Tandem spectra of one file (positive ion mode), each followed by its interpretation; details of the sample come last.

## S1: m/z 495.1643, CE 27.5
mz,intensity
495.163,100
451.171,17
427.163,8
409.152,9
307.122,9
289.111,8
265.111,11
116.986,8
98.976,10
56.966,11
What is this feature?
Unknown.

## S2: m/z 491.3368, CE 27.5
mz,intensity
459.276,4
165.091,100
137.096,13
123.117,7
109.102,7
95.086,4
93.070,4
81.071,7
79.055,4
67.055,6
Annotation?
Ion C29H47O6+, likely [M+H]+ of C29H46O6; structure open. Likely class: Prenol lipids.
Peaks: 67.055: C5H7+; 79.055: C6H7+; 81.071: C6H9+; 93.070: C7H9+; 95.086: C7H11+; 109.102: C8H13+; 123.117: C9H15+; 137.096: C9H13O+; 165.091: C10H13O2+
Chance of each structure for C29H46O6 [M+H]+: Cc1c(C)c2c(c(C)c1O)CCC(C)(CCCC(C)CCCC(C)CCCC(C(=O)O)C(=O)O)O2 (in silico) (0.09); Cc1c(C)c2c(c(C)c1O)CCC(C)(CCCC(C)CCCC(CCCC(C)C(=O)O)C(=O)O)O2 (in silico) (0.04); Cc1c(C)c2c(c(C)c1O)CCC(C)(CCCC(CCCC(C)CCCC(C)C(=O)O)C(=O)O)O2 (in silico) (0.03); not listed (0.84)

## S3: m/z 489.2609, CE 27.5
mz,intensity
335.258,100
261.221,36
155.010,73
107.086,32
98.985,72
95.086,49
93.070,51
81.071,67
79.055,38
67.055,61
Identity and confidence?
Ion formula probably C24H42O8P+.
Peaks: 67.055: C5H7+; 79.055: C6H7+; 81.071: C6H9+; 93.070: C7H9+; 95.086: C7H11+; 98.985: H4O4P+; 107.086: C8H11+; 155.010: C3H8O5P+; 261.221: C18H29O+; 335.258: C21H35O3+

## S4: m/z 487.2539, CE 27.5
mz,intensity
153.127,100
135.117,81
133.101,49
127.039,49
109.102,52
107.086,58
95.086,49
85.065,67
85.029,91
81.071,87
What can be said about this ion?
Fragments with one fitting formula: 153.127 C10H17O+, 135.117 C10H15+, 133.101 C10H13+, 127.039 C6H7O3+, 109.102 C8H13+, 107.086 C8H11+, 95.086 C7H11+, 85.065 C5H9O+, 85.029 C4H5O2+, 81.071 C6H9+.

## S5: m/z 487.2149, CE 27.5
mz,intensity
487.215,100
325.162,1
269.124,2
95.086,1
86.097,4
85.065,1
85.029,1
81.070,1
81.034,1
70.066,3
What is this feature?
Precursor loses C6H10O5 to 325.162. Fragments with one fitting formula: 95.086 C7H11+, 86.097 C5H12N+, 85.065 C5H9O+, 85.029 C4H5O2+, 81.070 C6H9+.

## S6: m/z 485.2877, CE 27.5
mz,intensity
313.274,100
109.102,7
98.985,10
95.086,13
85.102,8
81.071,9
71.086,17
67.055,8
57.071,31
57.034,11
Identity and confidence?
Tentatively the lipid LPG 16:0 (C22H45O9P, [M+H]+).
Peaks: 57.034: C3H5O+; 57.071: C4H9+; 67.055: C5H7+; 71.086: C5H11+; 81.071: C6H9+; 85.102: C6H13+; 95.086: C7H11+; 98.985: H4O4P+; 109.102: C8H13+; 313.274: C19H37O3+

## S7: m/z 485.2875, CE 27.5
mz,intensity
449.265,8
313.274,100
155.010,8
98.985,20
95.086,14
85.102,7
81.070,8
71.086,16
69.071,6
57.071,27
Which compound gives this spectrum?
Tentatively the lipid LPG 16:0 (C22H45O9P, [M+H]+).
Peaks: 57.071: C4H9+; 69.071: C5H9+; 71.086: C5H11+; 81.070: C6H9+; 85.102: C6H13+; 95.086: C7H11+; 98.985: H4O4P+; 155.010: C3H8O5P+; 313.274: C19H37O3+

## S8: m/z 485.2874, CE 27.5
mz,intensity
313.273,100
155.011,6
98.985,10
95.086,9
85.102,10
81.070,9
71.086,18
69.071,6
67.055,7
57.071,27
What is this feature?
Tentatively the lipid LPG 16:0 (C22H45O9P, [M+H]+).
Peaks: 57.071: C4H9+; 67.055: C5H7+; 69.071: C5H9+; 71.086: C5H11+; 81.070: C6H9+; 85.102: C6H13+; 95.086: C7H11+; 98.985: H4O4P+; 155.011: C3H8O5P+; 313.273: C19H37O3+

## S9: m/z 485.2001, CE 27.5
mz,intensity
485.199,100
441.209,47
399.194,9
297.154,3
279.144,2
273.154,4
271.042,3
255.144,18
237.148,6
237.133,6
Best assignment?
Ion C21H34NaO11+, likely [M+Na]+ of C21H34O11; structure open.

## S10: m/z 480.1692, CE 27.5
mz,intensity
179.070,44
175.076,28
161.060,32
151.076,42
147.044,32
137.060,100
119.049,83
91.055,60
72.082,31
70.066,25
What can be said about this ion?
Ion C23H30NO8S+, likely [M+H]+ of C23H29NO8S; structure open.
Peaks: 70.066: C4H8N+; 72.082: C4H10N+; 91.055: C7H7+; 119.049: C8H7O+; 137.060: C8H9O2+; 147.044: C9H7O2+; 151.076: C9H11O2+; 161.060: C10H9O2+; 175.076: C11H11O2+; 179.070: C10H11O3+
Chance of each structure for C23H29NO8S [M+H]+: COc1cc(C(SCC(N)C(=O)O)C(CO)Oc2ccc(C=CCO)cc2OC)ccc1O (in silico) (0.16); not listed (0.84)

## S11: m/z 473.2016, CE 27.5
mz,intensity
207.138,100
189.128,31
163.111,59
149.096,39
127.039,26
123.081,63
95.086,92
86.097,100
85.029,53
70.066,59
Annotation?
Precursor loses C12H20O10 to 149.096. Fragments with one fitting formula: 149.096 C10H13O+, 127.039 C6H7O3+, 123.081 C8H11O+, 95.086 C7H11+, 86.097 C5H12N+, 85.029 C4H5O2+.

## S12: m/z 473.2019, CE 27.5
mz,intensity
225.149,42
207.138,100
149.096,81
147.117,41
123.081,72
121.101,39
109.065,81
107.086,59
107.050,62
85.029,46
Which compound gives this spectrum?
Ion C22H33O11+, likely [M+H]+ of C22H32O11; structure open.
Peaks: 85.029: C4H5O2+; 107.050: C7H7O+; 107.086: C8H11+; 109.065: C7H9O+; 121.101: C9H13+; 123.081: C8H11O+; 147.117: C11H15+; 149.096: C10H13O+; 207.138: C13H19O2+; 225.149: C13H21O3+

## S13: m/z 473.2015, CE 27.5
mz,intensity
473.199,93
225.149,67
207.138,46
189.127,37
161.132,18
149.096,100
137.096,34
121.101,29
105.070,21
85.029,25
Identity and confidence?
Precursor loses C12H20O10 to 149.096. Fragments with one fitting formula: 149.096 C10H13O+, 137.096 C9H13O+, 121.101 C9H13+, 105.070 C8H9+, 85.029 C4H5O2+.

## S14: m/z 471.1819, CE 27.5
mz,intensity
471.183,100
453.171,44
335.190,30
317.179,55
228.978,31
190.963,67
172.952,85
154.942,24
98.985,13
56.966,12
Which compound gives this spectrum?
Probably not a sample metabolite as such: iron adduct ion, FeC17H39N2O7S+.

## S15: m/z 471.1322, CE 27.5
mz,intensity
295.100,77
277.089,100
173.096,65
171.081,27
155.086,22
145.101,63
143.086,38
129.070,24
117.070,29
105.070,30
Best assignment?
Precursor loses C6H8O6 to 295.100. Fragments with one fitting formula: 155.086 C12H11+, 145.101 C11H13+, 143.086 C11H11+, 129.070 C10H9+, 117.070 C9H9+, 105.070 C8H9+.

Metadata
Organism listed for the study: Taraxacum mongolicum
Mass spectrometer: Q Exactive
Dataset: Reference metabolome of Taraxacum mongolicum, several tissues, redundant spectra removed
